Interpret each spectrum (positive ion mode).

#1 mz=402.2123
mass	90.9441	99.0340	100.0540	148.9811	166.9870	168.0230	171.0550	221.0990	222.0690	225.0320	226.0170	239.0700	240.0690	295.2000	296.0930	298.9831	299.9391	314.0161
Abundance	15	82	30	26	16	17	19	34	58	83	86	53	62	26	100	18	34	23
Reads as siloxane background ion. This scan alone may not settle the call. Estimated probability 0.93. Elutes at 57.6 min.

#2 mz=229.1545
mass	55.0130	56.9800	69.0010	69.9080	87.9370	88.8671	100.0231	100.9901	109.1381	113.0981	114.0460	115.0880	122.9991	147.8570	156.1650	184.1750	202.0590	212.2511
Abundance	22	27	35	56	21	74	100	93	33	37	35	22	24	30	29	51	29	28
Best ion formula, uncertain: C11H21N2O3+. This scan alone may not settle the call. Some main peaks are unassigned, so the spectrum may be mixed. Elutes at 57.6 min.

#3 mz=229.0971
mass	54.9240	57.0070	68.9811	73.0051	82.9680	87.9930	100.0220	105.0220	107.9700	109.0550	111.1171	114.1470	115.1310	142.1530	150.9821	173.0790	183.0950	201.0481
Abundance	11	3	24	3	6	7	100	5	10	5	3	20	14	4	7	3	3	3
Best ion formula, uncertain: C13H13N2O2+. This scan alone may not settle the call. Some main peaks are unassigned, so the spectrum may be mixed. Elutes at 57.6 min.

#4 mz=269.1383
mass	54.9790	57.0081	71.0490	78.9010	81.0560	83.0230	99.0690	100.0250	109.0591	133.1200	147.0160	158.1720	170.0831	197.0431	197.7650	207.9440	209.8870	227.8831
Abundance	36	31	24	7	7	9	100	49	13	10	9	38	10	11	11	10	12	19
Best ion formula, uncertain: C14H21O5+. This ion alone may not settle the call. Some main peaks are unassigned, so the spectrum may be mixed. Elutes at 57.6 min.

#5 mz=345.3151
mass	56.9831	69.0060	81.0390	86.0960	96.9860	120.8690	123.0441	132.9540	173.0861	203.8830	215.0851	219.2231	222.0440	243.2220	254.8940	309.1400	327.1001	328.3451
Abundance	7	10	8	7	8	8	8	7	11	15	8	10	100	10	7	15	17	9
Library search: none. No confident formula. Elutes at 57.6 min.

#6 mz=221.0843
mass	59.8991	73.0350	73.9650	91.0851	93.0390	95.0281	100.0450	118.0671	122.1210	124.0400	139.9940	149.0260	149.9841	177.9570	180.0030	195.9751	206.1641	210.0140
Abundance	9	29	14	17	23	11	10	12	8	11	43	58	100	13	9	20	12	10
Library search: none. No confident formula. Elutes at 57.6 min.

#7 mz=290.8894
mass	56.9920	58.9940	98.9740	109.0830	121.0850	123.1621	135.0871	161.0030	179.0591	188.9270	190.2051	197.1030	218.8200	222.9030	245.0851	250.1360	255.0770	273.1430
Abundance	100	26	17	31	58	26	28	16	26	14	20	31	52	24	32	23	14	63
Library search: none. No confident formula. Elutes at 57.6 min.

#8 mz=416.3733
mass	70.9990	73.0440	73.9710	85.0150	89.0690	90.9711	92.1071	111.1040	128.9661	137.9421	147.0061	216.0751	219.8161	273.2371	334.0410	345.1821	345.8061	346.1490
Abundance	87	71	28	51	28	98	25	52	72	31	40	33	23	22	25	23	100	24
Best ion formula, uncertain: C24H50NO4+. Some main peaks are unassigned, so the spectrum may be mixed. Elutes at 57.6 min.

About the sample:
Species: Homo sapiens
Instrument: Orbitrap Eclipse
Preparation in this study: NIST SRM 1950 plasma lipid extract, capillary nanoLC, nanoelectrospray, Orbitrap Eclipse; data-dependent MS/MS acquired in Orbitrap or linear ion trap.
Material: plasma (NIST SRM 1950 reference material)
Method: MS/MS in quadrupole linear ion trap
Title: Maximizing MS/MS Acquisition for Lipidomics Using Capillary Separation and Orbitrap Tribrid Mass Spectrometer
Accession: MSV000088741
